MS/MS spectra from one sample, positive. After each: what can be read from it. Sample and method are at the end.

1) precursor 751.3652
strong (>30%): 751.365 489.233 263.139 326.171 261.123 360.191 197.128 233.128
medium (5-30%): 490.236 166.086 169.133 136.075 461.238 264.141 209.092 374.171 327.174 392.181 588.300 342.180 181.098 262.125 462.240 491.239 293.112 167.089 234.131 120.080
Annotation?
[M+H]+ of C38H50N6O10; probably CC(C)C(NC(=O)C1CCCN1C(=O)C(N)Cc1ccc(O)cc1)C(=O)NC(CCC(=O)O)C(=O)N1CCCC1C(=O)NC(Cc1ccccc1)C(=O)O or a near isomer. Likely class: Carboxylic acids and derivatives. RT = 221 s.
Chance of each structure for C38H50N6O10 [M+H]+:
0.78 CC(C)C(NC(=O)C1CCCN1C(=O)C(N)Cc1ccc(O)cc1)C(=O)NC(CCC(=O)O)C(=O)N1CCCC1C(=O)NC(Cc1ccccc1)C(=O)O
0.22 not listed
Assigned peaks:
751.365: C38H51N6O10+ precursor
263.139: C14H19N2O3+
261.123: C14H17N2O3+
233.128: C13H17N2O2+
209.092: C10H13N2O3+
197.128: C10H17N2O2+
181.098: C9H13N2O2+
169.133: C9H17N2O+
166.086: C9H12NO2+
136.075: C8H10NO+
120.080: C8H10N+

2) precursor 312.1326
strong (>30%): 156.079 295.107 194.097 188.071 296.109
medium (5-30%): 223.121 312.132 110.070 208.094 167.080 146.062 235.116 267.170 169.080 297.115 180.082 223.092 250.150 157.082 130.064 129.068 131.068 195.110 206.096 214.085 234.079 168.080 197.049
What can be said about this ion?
C17H18N3O3+; most likely C17H17N3O3 as [M+H]+. No structure assigned. A better scan would help confirm this. RT = 255 s.
Assigned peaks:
312.132: C17H18N3O3+ precursor
295.107: C17H15N2O3+ (loss of NH3)
223.121: C15H15N2+ (loss of C2H3NO3)
214.085: C13H12NO2+ (loss of C4H6N2O)
206.096: C15H12N+ (loss of C2H6N2O3)
194.097: C14H12N+ (loss of C3H6N2O3)
188.071: C11H10NO2+ (loss of C6H8N2O)
180.082: C13H10N+ (loss of C4H8N2O3)
168.080: C12H10N+ (loss of C5H8N2O3)
156.079: C11H10N+ (loss of C6H8N2O3)
130.064: C9H8N+ (loss of C8H10N2O3)
129.068: C5H9N2O2+ (loss of C12H9NO)
110.070: C5H8N3+

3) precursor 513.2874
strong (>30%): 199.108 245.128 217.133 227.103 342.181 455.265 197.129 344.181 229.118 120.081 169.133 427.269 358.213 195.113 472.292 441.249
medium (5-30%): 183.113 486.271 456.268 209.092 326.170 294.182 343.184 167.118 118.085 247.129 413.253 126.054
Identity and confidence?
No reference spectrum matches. No formula scored well. Small ions: 118.085 C5H12NO2+. RT = 237 s

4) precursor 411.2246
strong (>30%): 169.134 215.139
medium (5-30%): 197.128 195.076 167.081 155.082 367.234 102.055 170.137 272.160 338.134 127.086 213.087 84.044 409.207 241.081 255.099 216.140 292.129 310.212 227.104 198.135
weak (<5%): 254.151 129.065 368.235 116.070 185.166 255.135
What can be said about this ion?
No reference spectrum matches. No formula scored well. Losses from the precursor: CO2 to 367.234. Small ions: 102.055 C4H8NO2+. RT = 228 s

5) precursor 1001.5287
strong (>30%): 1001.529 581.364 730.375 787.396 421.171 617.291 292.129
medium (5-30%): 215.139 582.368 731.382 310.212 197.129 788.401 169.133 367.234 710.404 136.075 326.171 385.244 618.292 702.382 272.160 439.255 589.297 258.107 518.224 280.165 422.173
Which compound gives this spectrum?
C47H73N10O14+; most likely C47H72N10O14 as [M+H]+. No structure assigned. Likely class: Carboxylic acids and derivatives. RT = 219 s.
Chance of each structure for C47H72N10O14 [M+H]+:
0.43 CC(C)CC(NC(=O)C(NC(=O)C1CCCN1C(=O)C(CCC(=O)O)NC(=O)C(CCC(N)=O)NC(=O)C(N)Cc1ccc(O)cc1)C(C)C)C(=O)NCC(=O)N1CCCC1C(=O)NC(C(=O)O)C(C)C
0.57 not listed
Assigned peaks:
1001.529: C47H73N10O14+ precursor
197.129: C10H17N2O2+
169.133: C9H17N2O+
136.075: C8H10NO+

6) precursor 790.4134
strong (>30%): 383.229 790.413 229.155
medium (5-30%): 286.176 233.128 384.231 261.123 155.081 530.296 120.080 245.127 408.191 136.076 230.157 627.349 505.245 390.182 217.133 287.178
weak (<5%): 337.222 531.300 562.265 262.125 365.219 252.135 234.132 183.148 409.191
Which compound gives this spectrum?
[M+H]+ of C41H55N7O9; probably CCC(C)C(NC(=O)C1CCCN1C(=O)CNC(=O)C1CCCN1C(=O)C(Cc1ccccc1)NC(=O)C1CCCN1C(=O)C(N)Cc1ccc(O)cc1)C(=O)O or a near isomer. RT = 240 s.
Chance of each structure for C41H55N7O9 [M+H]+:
0.72 CCC(C)C(NC(=O)C1CCCN1C(=O)CNC(=O)C1CCCN1C(=O)C(Cc1ccccc1)NC(=O)C1CCCN1C(=O)C(N)Cc1ccc(O)cc1)C(=O)O
0.28 not listed
Assigned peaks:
790.413: C41H56N7O9+ precursor
261.123: C14H17N2O3+
233.128: C13H17N2O2+
229.155: C11H21N2O3+
217.133: C13H17N2O+
155.081: C7H11N2O2+
136.076: C8H10NO+
120.080: C8H10N+

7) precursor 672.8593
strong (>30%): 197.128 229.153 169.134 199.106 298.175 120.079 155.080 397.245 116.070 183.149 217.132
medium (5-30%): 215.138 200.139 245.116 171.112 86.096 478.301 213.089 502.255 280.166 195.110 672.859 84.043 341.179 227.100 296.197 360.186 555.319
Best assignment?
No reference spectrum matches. No formula scored well. Small ions: 116.070 C5H10NO2+, 86.096 C5H12N+. RT = 253 s

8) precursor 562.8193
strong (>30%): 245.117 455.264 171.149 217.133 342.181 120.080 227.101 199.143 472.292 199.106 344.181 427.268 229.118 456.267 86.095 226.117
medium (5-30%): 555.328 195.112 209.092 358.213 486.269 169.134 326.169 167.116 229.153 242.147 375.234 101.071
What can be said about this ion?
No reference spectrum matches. No formula scored well. Small ions: 101.071 C4H9N2O+, 86.095 C5H12N+. RT = 246 s

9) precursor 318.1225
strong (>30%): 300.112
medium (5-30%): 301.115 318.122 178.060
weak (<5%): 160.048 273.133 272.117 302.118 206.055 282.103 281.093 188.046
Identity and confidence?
Tentative composition C19H16N3O2+. RT = 253 s.
Assigned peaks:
318.122: C19H16N3O2+ precursor
300.112: C19H14N3O+ (loss of H2O)
272.117: C18H14N3+ (loss of CH2O2)
178.060: C8H8N3O2+ (loss of C11H8)

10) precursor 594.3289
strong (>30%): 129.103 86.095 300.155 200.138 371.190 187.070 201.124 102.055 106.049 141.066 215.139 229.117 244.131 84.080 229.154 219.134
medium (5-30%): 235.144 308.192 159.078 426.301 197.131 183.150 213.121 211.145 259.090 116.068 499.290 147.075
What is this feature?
Tentative composition C30H45N5NaO6+. Another ion of the same compound would help confirm this. RT = 249 s.
Assigned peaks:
183.150: C10H19N2O+
147.075: C5H11N2O3+
141.066: C6H9N2O2+
129.103: C6H13N2O+
106.049: C3H8NO3+
102.055: C4H8NO2+
86.095: C5H12N+
84.080: C5H10N+

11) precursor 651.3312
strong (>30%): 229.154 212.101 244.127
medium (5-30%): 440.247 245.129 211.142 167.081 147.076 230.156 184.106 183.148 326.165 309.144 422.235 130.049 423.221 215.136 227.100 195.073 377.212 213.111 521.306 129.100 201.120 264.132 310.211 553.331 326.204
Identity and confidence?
C30H47N6O10+; most likely C30H46N6O10 as [M+H]+. No structure assigned. A better scan would help confirm this. RT = 244 s.
Assigned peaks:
553.331: C26H45N6O7+ (loss of C4H2O3)
229.154: C11H21N2O3+
195.073: C4H11N4O5+
167.081: C8H11N2O2+
147.076: C5H11N2O3+

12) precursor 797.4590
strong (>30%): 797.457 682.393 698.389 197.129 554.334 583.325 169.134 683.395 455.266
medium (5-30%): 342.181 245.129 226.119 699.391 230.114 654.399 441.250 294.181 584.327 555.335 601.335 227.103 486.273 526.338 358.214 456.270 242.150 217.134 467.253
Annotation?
C40H61N8O9+; most likely C40H60N8O9 as [M+H]+. No structure assigned. RT = 230 s.
Chance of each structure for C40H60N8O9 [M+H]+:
0.12 CC(C)CC(NC(=O)C(Cc1ccccc1)NC(=O)C1CCCN1C(=O)C1CCCN1C(=O)C(N)C(C)C)C(=O)NC(CCC(N)=O)C(=O)N1CCCC1C(=O)O
0.88 not listed
Assigned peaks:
797.457: C40H61N8O9+ precursor
698.389: C35H52N7O8+ (loss of C5H9NO)
294.181: C15H24N3O3+
242.150: C11H20N3O3+
226.119: C10H16N3O3+
217.134: C13H17N2O+
197.129: C10H17N2O2+
169.134: C9H17N2O+

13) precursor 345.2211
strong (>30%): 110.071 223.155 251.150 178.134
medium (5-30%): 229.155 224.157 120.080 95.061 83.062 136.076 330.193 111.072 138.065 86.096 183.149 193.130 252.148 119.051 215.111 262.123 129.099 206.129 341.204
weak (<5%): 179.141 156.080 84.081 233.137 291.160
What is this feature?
Probably not a sample metabolite as such: magnesium adduct ion, MgC13H34N2O5Na+. RT = 231 s

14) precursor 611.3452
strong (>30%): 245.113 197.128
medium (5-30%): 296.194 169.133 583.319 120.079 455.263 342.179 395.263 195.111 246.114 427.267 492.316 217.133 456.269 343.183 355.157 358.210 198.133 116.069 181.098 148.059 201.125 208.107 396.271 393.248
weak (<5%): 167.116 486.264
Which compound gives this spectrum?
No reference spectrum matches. No formula scored well. Losses from the precursor: C2H4 to 583.319. Small ions: 116.069 C5H10NO2+. RT = 253 s

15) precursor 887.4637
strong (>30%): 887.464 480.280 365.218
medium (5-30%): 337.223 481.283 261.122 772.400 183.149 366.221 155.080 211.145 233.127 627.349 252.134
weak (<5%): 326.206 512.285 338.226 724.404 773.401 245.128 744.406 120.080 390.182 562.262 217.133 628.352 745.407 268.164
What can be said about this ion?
C46H63N8O10+; most likely C46H62N8O10 as [M+H]+. No structure assigned. Likely class: Carboxylic acids and derivatives. RT = 242 s.
Chance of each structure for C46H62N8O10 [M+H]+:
0.30 CCC(C)C(NC(=O)C1CCCN1C(=O)CNC(=O)C1CCCN1C(=O)C(Cc1ccccc1)NC(=O)C1CCCN1C(=O)C(N)Cc1ccc(O)cc1)C(=O)N1CCCC1C(=O)O
0.03 CC(C)CC(NC(=O)C1CCCN1C(=O)CNC(=O)C1CCCN1C(=O)C(Cc1ccccc1)NC(=O)C1CCCN1C(=O)C(N)Cc1ccc(O)cc1)C(=O)N1CCCC1C(=O)O (in silico)
0.67 not listed
Assigned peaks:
887.464: C46H63N8O10+ precursor
252.134: C12H18N3O3+
217.133: C13H17N2O+
211.145: C11H19N2O2+
183.149: C10H19N2O+
120.080: C8H10N+

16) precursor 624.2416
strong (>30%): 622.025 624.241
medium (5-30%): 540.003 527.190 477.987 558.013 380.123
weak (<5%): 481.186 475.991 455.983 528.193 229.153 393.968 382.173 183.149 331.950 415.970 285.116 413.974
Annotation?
Ion formula C29H39N5NaO7S+; adduct and structure open. A better scan would help confirm this. Much of the strong signal is not assigned to this ion. RT = 245 s

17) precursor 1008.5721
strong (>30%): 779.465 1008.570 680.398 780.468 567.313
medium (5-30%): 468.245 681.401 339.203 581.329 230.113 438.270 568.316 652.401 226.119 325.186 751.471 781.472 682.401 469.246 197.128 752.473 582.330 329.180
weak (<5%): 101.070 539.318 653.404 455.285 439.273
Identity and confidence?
[M+H]+ of C46H77N11O14; a weak lead is CCC(C)C(NC(=O)C(CCC(=O)O)NC(=O)C(CC(C)C)NC(=O)C(CCC(N)=O)NC(=O)C1CCCN1C(=O)C(N)C(C)C)C(=O)NC(C(=O)N1CCCC1C(=O)NC(CC(N)=O)C(=O)O)C(C)C or something close to it. RT = 220 s.
Chance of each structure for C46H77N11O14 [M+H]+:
0.64 CCC(C)C(NC(=O)C(CCC(=O)O)NC(=O)C(CC(C)C)NC(=O)C(CCC(N)=O)NC(=O)C1CCCN1C(=O)C(N)C(C)C)C(=O)NC(C(=O)N1CCCC1C(=O)NC(CC(N)=O)C(=O)O)C(C)C
0.36 not listed

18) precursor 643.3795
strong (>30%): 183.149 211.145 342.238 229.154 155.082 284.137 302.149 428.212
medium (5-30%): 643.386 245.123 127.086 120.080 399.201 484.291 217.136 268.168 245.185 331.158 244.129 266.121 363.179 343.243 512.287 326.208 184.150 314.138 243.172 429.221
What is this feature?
C33H51N6O7+; most likely C33H50N6O7 as [M+H]+. No structure assigned. A better scan would help confirm this. RT = 250 s.
Assigned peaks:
643.386: C33H51N6O7+ precursor
326.208: C16H28N3O4+
266.121: C10H20NO7+
245.185: C12H25N2O3+
244.129: C10H18N3O4+
229.154: C11H21N2O3+
217.136: C13H17N2O+
211.145: C11H19N2O2+
183.149: C10H19N2O+
155.082: C7H11N2O2+
127.086: C6H11N2O+
120.080: C8H10N+

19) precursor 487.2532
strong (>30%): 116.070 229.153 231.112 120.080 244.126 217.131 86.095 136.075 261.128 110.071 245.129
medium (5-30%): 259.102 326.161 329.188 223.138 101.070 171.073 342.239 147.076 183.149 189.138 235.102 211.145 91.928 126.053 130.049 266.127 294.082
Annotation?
C25H35N4O6+; most likely C25H34N4O6 as [M+H]+. No structure assigned. A better scan would help confirm this. RT = 247 s.
Assigned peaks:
326.161: C16H24NO6+ (loss of C9H11N3)
261.128: C19H17O+
259.102: C9H15N4O5+
235.102: C7H15N4O5+
231.112: C13H15N2O2+
229.153: C11H21N2O3+
223.138: C7H19N4O4+
217.131: C8H17N4O3+
211.145: C11H19N2O2+
189.138: C12H17N2+
183.149: C10H19N2O+
147.076: C5H11N2O3+
136.075: C8H10NO+
120.080: C8H10N+
116.070: C5H10NO2+
110.071: C5H8N3+
101.070: C4H9N2O+
86.095: C5H12N+

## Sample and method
Source given for the study: environmental samples
Mass spectrometer: maXis
Preparation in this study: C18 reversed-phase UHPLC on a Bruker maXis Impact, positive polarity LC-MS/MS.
Setting: cave
Material: bacterial isolate
Study: Cave Bacteria Metabolic Profiling
